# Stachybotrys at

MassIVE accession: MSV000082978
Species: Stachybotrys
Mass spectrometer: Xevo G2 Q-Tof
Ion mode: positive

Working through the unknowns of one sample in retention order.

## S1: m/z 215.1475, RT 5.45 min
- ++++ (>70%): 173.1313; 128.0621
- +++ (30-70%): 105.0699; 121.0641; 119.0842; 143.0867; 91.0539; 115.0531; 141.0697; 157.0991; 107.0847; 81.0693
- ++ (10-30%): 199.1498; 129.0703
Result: Small ions: 81.0693 C6H9+. No formula scored well. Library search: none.

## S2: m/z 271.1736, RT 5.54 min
- ++++ (>70%): 141.0702 [C11H9+]; 169.1003 [C13H13+]
- +++ (30-70%): 211.1111 [C15H15O+ (C3H8O lost)]; 183.1160 [C14H15+ (C4H8O2 lost)]; 225.1633 [C17H21+ (CH2O2 lost)]; 271.1705 [C18H23O2+ (precursor)]; 211.1471 [C16H19+ (C2H4O2 lost)]; 129.0695 [C10H9+]; 105.0701 [C8H9+]; 155.0866; 253.1577 [C18H21O+ (H2O lost)]; 91.0538 [C7H7+]; 143.0844 [C11H11+]
- ++ (10-30%): 128.0623 [C10H8+•]
Result: Composition C18H23O2+; not identified further. This scan alone may not settle the call.

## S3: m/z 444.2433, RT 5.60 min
- ++++ (>70%): 444.2378 [C25H34NO6+ (precursor)]
- +++ (30-70%): 398.2320 [C24H32NO4+ (CH2O2 lost)]
- ++ (10-30%): 190.0496 [C10H8NO3+]; 191.0574 [C10H9NO3+•]
- + (<10%): 399.2353; 192.0645 [C10H10NO3+]; 189.1640 [C14H21+]; 135.1168 [C10H15+]; 400.2383; 207.1728 [C14H23O+]; 428.2410; 162.0307; 119.0858; 133.1001
Result: [M+H]+ of C25H33NO6; a weak lead is Stachybotrin H, CC1CCC2C(C)(C)C(O)CCC2(C)C12Cc1c(O)cc3c(c1O2)CN(CC(=O)O)C3=O or something close to it. Likely class: Isoindoles and derivatives.
Possible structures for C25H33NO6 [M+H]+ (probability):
Stachybotrin H, CC1CCC2C(C)(C)C(O)CCC2(C)C12Cc1c(O)cc3c(c1O2)CN(CC(=O)O)C3=O 37%
CC1CCC2C(C)(C)C(O)CCC23Oc2c(c(O)cc4c2CN(CC(=O)O)C4=O)CC13C 11%
something else 52%

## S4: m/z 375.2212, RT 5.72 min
- ++++ (>70%): 189.1632 [C14H21+]; 119.0854 [C9H11+]
- +++ (30-70%): 339.1941 [C22H27O3+ (2 H2O lost)]; 151.0385 [C8H7O3+]; 187.1477 [C14H19+]; 123.0444 [C7H7O2+]; 190.1714 [C14H22+•]; 357.2046 [C22H29O4+ (H2O lost)]; 175.1473 [C13H19+]; 169.0490 [C8H9O4+]
- ++ (10-30%): 135.1175 [C10H15+]; 177.1641 [C13H21+]; 107.0864 [C8H11+]; 121.1015 [C9H13+]
Result: Ion C22H31O5+, likely [M+H]+ of C22H30O5; structure open.

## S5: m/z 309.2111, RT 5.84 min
- ++++ (>70%): 91.0542 [C7H7+]; 131.0852 [C10H11+]; 105.0698 [C8H9+]; 129.0695 [C10H9+]
- +++ (30-70%): 117.0697 [C9H9+]; 145.1012 [C11H13+]; 128.0621 [C10H8+•]; 171.1164; 157.1008 [C12H13+]; 81.0697 [C6H9+]; 119.0853 [C9H11+]; 79.0540 [C6H7+]; 143.0849 [C11H11+]; 95.0854 [C7H11+]
Result: Ion formula probably C18H29O4+.

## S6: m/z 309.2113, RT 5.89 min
- ++++ (>70%): 91.0542 [C7H7+]; 131.0853 [C10H11+]; 105.0699 [C8H9+]; 129.0694 [C10H9+]
- +++ (30-70%): 117.0697 [C9H9+]; 145.1010 [C11H13+]; 128.0619 [C10H8+•]; 171.1165; 81.0698 [C6H9+]; 157.1010 [C12H13+]; 119.0854 [C9H11+]; 143.0850 [C11H11+]; 95.0853 [C7H11+]; 79.0540 [C6H7+]
Result: Ion formula probably C18H29O4+.

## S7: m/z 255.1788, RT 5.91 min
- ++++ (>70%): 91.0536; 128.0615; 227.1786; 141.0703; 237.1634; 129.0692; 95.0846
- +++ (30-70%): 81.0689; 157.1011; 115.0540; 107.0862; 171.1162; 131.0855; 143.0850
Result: Small ions: 107.0862 C8H11+. No formula scored well. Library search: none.

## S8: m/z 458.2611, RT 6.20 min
- ++++ (>70%): 412.2488 [C25H34NO4+ (CH2O2 lost)]; 428.2436 [C25H34NO5+ (CH2O lost)]
- +++ (30-70%): 205.0722 [C11H11NO3+•]; 416.2422 [C24H34NO5+ (C2H2O lost)]; 204.0658 [C11H10NO3+]; 220.0586 [C11H10NO4+]; 413.2527
- ++ (10-30%): 266.0668 [C12H12NO6+]; 456.2353; 189.1641 [C14H21+]; 378.2098; 119.0862 [C9H11+]; 417.2468; 178.0501 [C9H8NO3+]
Result: Ion C26H36NO6+, likely [M+H]+ of C26H35NO6; structure open. This scan alone may not settle the call.
Possible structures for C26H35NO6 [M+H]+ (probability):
CC(C(=O)O)N1Cc2c(cc(O)c3c2OC2(C3)C(C)CCC3C(C)(C)C(O)CCC32C)C1=O 29%
something else 71%
